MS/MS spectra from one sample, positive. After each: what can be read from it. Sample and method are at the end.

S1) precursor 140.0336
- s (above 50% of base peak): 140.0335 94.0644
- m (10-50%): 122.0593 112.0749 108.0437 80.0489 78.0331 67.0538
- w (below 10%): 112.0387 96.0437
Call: Ion C6H6NO3+, likely [M+H]+ of C6H5NO3; structure open. RT 274 s.

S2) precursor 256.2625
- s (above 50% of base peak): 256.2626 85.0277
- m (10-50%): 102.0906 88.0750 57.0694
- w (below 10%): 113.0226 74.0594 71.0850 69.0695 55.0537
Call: Composition C16H34NO+; not identified further. RT 274 s.

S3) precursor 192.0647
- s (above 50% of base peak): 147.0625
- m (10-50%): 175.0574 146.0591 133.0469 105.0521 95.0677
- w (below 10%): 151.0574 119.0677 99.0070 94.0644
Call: Best ion formula, uncertain: C10H10NO3+. Much of the strong signal is not assigned to this ion. RT 274 s.

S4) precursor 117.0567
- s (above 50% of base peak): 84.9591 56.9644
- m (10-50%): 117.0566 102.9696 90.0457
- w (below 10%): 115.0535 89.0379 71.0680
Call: Neutral losses: HCN to 90.0457. Low-mass fragments fit 89.0379 C7H5+. Formula: undetermined. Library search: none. RT 274 s.

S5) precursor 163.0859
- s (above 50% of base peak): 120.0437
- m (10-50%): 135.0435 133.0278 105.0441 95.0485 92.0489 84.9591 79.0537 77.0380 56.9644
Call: Best ion formula, uncertain: C9H11N2O+. Estimated probability 0.53. RT 275 s.
Candidates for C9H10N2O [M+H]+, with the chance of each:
N-phenyl-4,5-dihydro-1,3-oxazol-2-amine, c1ccc(NC2=NCCO2)cc1, p=10%
other, p=90%
Annotated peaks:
120.0437 = C7H6NO+
105.0441 = C6H5N2+
95.0485 = C6H7O+
92.0489 = C6H6N+
79.0537 = C6H7+
77.0380 = C6H5+

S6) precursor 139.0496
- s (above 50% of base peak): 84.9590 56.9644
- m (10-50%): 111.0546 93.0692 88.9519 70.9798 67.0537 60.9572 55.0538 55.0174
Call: Best ion formula, uncertain: C6H7N2O2+. Much of the strong signal is not assigned to this ion. RT 275 s.

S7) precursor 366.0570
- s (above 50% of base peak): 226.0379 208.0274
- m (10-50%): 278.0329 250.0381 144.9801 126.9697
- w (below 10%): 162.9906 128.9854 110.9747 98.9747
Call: Likely Acetaminophen glucuronide, CC(=O)Nc1ccc(OC2OC(C(=O)O)C(O)C(O)C2O)cc1 or a close isomer (C14H17NO8, [M+K]+). This ion alone may not settle the call. Estimated probability 0.74. RT 275 s.
Annotated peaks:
226.0379 = C12H11KO2+•
208.0274 = C12H9KO+•

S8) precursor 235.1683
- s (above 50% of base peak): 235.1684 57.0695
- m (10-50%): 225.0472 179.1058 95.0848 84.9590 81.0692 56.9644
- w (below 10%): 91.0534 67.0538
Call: [M+H]+ of C15H22O2; a weak lead is 3,5-Ditert-butyl-4-hydroxybenzaldehyde, CC(C)(C)c1cc(C=O)cc(C(C)(C)C)c1O or something close to it. Estimated probability 0.53. RT 276 s.
Candidates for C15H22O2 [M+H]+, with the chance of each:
3,5-Ditert-butyl-4-hydroxybenzaldehyde, CC(C)(C)c1cc(C=O)cc(C(C)(C)C)c1O, p=36%
3,5-Di-tert-butylsalicylaldehyde, CC(C)(C)c1cc(C=O)c(O)c(C(C)(C)C)c1, p=12%
other, p=52%
Annotated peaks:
235.1684 = C15H23O2+ (precursor)
179.1058 = C11H15O2+
95.0848 = C7H11+
91.0534 = C7H7+
81.0692 = C6H9+
67.0538 = C5H7+
57.0695 = C4H9+

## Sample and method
Source: Homo sapiens
MS platform: Orbitrap Fusion Lumos
Preparation in this study: Plasma protein precipitation with cold ethanol, reconstituted; Vanquish UPLC, Acquity HSS T3 C18 column, 350 uL/min, 45 C; Orbitrap Fusion Lumos, positive mode.
Study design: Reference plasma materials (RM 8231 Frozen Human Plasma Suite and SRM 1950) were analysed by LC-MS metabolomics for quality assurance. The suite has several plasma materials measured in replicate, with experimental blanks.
Sample: extract: cold ethanol protein precipitation; group: suite 2 material C; material: plasma (NIST RM 8231 suite); method: C18 HSS T3, positive mode
Title: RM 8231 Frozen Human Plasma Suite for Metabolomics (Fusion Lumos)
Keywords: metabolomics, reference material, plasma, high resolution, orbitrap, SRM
